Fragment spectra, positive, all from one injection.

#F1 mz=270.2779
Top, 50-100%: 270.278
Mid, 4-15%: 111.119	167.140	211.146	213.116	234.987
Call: Tentative composition C17H36NO+. A better scan would help confirm this. Retention time: 8.5 min.

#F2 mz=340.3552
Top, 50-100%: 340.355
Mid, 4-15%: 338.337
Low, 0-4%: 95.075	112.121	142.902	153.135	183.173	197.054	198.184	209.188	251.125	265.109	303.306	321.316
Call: Tentative composition C22H46NO+. A better scan would help confirm this. Retention time: 8.6 min.

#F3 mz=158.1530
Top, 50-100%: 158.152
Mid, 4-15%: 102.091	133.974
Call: Tentative composition C9H20NO+. A better scan would help confirm this. Retention time: 8.7 min.

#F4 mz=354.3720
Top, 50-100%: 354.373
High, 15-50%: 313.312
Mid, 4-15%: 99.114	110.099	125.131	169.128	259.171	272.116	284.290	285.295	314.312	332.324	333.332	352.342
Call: Ion formula C23H48NO+; adduct and structure open. A better scan would help confirm this. Retention time: 8.7 min.

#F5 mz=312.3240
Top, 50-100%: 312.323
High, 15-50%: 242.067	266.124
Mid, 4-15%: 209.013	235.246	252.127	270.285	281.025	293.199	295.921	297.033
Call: Tentative composition C20H42NO+. A better scan would help confirm this. Retention time: 8.9 min.

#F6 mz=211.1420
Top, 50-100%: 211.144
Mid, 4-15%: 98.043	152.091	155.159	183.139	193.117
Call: Tentative composition C11H19N2O2+. A better scan would help confirm this. Retention time: 8.9 min.

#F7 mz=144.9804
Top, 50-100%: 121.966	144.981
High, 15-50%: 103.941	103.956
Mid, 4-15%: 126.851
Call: Reads as inorganic or metal-containing ion. A better scan would help confirm this. Retention time: 9.0 min.

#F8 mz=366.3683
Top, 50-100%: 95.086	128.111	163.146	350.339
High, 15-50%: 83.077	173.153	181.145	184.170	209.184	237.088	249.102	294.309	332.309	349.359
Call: Tentative composition C24H48NO+. A better scan would help confirm this. Retention time: 9.0 min.

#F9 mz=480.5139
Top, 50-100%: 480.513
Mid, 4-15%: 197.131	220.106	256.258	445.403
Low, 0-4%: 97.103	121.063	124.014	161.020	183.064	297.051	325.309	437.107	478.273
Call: Tentative composition C32H66NO+. A better scan would help confirm this. Retention time: 9.0 min.

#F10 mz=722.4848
Top, 50-100%: 439.204 [C26H32O4P+]	663.449 [C42H64O4P+ (loss of C2H5NO)]	664.455 [C41H63NO4P+ (loss of C3H6O)]
High, 15-50%: 327.076 [C18H16O4P+]	383.137 [C22H24O4P+]	495.265 [C30H40O4P+]	496.271	551.328 [C34H48O4P+]	552.324 [C33H47NO4P+]	607.391 [C38H56O4P+]	663.382	685.432
Mid, 4-15%: 328.080	440.202 [C25H31NO4P+]
Call: Tentative composition C44H69NO5P+. Retention time: 9.0 min.

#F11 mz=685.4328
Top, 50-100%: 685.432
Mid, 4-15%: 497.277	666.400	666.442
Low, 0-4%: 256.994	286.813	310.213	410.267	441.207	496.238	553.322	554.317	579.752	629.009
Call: Ion formula C42H63NaO4P+; adduct and structure open. This ion alone may not settle the call. Retention time: 9.0 min.

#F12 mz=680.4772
Top, 50-100%: 495.262 [C30H40O4P+]	663.452 [C42H64O4P+ (loss of NH3)]
High, 15-50%: 251.045 [C12H12O4P+]	327.081	383.139 [C22H24O4P+]	439.194	551.333 [C34H48O4P+]	552.332	597.935	607.375	608.394	664.449 [C41H63NO4P+ (loss of CH4)]
Mid, 4-15%: 384.142	496.268
Call: Tentative composition C42H67NO4P+. Retention time: 9.1 min.

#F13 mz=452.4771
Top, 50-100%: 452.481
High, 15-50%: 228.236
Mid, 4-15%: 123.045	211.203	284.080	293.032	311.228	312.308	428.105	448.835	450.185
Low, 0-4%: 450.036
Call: Tentative composition C30H62NO+. A better scan would help confirm this. Retention time: 9.2 min.

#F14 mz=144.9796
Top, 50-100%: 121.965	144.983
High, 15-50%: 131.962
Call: Reads as inorganic or metal-containing ion. A better scan would help confirm this. Retention time: 9.3 min.

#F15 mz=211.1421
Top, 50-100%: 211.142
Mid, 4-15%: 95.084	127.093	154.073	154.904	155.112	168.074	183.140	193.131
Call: Tentative composition C11H19N2O2+. A better scan would help confirm this. Retention time: 9.4 min.

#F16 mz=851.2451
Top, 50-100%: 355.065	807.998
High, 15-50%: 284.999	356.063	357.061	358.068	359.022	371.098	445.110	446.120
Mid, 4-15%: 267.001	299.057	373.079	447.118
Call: Reads as siloxane background ion. A better scan would help confirm this. Retention time: 9.5 min.

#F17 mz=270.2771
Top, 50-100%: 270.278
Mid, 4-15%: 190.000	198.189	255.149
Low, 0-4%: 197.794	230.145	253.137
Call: Tentative composition C17H36NO+. A better scan would help confirm this. Retention time: 9.6 min.

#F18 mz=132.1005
Top, 50-100%: 132.100 [precursor]
High, 15-50%: 86.097 [C5H12N+ (loss of CH2O2)]	121.966
Call: C6H14NO2+; most likely C6H13NO2 as [M+H]+. No structure assigned. A better scan would help confirm this. Retention time: 9.7 min.
Candidates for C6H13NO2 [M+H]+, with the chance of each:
- Isoleucine, CCC(C)C(N)C(=O)O 0.28
- Leucine, CC(C)CC(N)C(=O)O 0.04
- none of these 0.68

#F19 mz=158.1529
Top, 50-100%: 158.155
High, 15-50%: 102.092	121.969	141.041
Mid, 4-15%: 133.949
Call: Tentative composition C9H20NO+. Retention time: 9.7 min.

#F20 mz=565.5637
Top, 50-100%: 281.294 [C18H37N2+]	282.281 [C18H36NO+]	310.284	310.314	565.563 [precursor]
High, 15-50%: 281.269	299.300	300.314	309.332	311.311	327.337 [C20H43N2O+]
Mid, 4-15%: 274.150	283.276 [C17H35N2O+]	328.340
Call: [M+H]+ of C36H72N2O2; a weak lead is N-[2-(hexadecanoylamino)ethyl]octadecanamide, CCCCCCCCCCCCCCCCCC(=O)NCCNC(=O)CCCCCCCCCCCCCCC or something close to it. A better scan would help confirm this. Retention time: 9.7 min.
Candidates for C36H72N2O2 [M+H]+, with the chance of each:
- N-[2-(hexadecanoylamino)ethyl]octadecanamide, CCCCCCCCCCCCCCCCCC(=O)NCCNC(=O)CCCCCCCCCCCCCCC 0.69
- none of these 0.31

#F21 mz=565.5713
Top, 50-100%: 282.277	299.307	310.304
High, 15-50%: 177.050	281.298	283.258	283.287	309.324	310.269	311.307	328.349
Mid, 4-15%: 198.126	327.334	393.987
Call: Ion formula C36H73N2O2+; adduct and structure open. A better scan would help confirm this. Retention time: 9.7 min.

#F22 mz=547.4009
Top, 50-100%: 305.136 [C17H21O5+]
High, 15-50%: 193.012 [C9H5O5+]	323.148 [C17H23O6+]
Mid, 4-15%: 113.135	211.024 [C9H7O6+]	306.143	435.268
Call: C33H55O6+; most likely C33H54O6 as [M+H]+. No structure assigned. A better scan would help confirm this. Retention time: 9.9 min.
Candidates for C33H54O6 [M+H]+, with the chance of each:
- Tris(2-ethylhexyl)trimellitate, CCCCC(CC)COC(=O)c1ccc(C(=O)OCC(CC)CCCC)c(C(=O)OCC(CC)CCCC)c1 0.28
- tris(2-methylheptyl) benzene-1,2,4-tricarboxylate, CCCCCC(C)COC(=O)c1ccc(C(=O)OCC(C)CCCCC)c(C(=O)OCC(C)CCCCC)c1 0.16
- trioctyl benzene-1,2,4-tricarboxylate, CCCCCCCCOC(=O)c1ccc(C(=O)OCCCCCCCC)c(C(=O)OCCCCCCCC)c1 0.08
- none of these 0.48

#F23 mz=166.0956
Top, 50-100%: 166.097 [precursor]
High, 15-50%: 124.087 [C6H10N3+ (loss of C2H2O)]
Mid, 4-15%: 103.046	120.073	124.067
Call: C8H12N3O+; most likely C8H11N3O as [M+H]+. No structure assigned. A better scan would help confirm this. Retention time: 9.9 min.
Candidates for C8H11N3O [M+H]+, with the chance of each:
- N-(4,6-dimethylpyrimidin-2-yl)acetamide, CC(=O)Nc1nc(C)cc(C)n1 0.07
- CC(=O)Nc1cnc(C)nc1C (in silico) 0.03
- none of these 0.90

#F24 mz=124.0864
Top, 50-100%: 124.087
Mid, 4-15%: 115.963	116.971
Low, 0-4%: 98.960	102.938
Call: Tentative composition C6H10N3+. Retention time: 9.9 min.

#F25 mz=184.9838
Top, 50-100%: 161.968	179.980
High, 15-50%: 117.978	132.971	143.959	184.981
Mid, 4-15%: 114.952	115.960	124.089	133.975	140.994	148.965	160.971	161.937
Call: Reads as inorganic or metal-containing ion. Retention time: 10.0 min.

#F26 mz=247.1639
Top, 50-100%: 124.086 [C6H10N3+]
High, 15-50%: 124.056	247.166 [precursor]
Mid, 4-15%: 110.942	120.082 [C8H10N+]	165.090 [C6H9N6+ (loss of C6H10)]	189.083	210.916	226.897	238.877
Call: Ion formula C12H19N6+; adduct and structure open. A better scan would help confirm this. Retention time: 10.0 min.

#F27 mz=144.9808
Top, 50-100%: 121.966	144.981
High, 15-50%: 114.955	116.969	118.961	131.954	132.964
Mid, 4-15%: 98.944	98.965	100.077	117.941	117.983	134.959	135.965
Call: Tentative composition C2H7ClO3P+. A better scan would help confirm this. Some main peaks are unassigned, so the spectrum may be mixed. Retention time: 10.0 min.

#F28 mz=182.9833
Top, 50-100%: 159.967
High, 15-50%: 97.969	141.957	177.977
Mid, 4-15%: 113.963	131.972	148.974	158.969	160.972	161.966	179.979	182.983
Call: Reads as inorganic or metal-containing ion. Retention time: 10.0 min.

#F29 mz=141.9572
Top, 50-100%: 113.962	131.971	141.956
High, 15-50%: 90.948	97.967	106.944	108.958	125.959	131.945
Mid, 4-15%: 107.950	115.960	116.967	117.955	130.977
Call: Reads as inorganic or metal-containing ion. A better scan would help confirm this. Retention time: 10.0 min.

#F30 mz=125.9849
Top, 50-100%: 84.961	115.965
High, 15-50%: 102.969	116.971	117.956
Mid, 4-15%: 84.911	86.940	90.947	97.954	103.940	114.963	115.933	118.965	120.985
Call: Reads as inorganic or metal-containing ion. Retention time: 10.0 min.

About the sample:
Study organism: Staphylococcus
MS platform: maXis
Study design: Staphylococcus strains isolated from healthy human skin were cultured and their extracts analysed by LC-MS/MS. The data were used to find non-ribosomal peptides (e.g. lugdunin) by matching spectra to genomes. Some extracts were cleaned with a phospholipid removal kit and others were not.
This injection: extract: methanol; medium: Tryptic Soy Broth; setting: healthy human skin isolate; material: bacterial culture supernatant extract
Data set: Staphylococcus healthy skin isolates
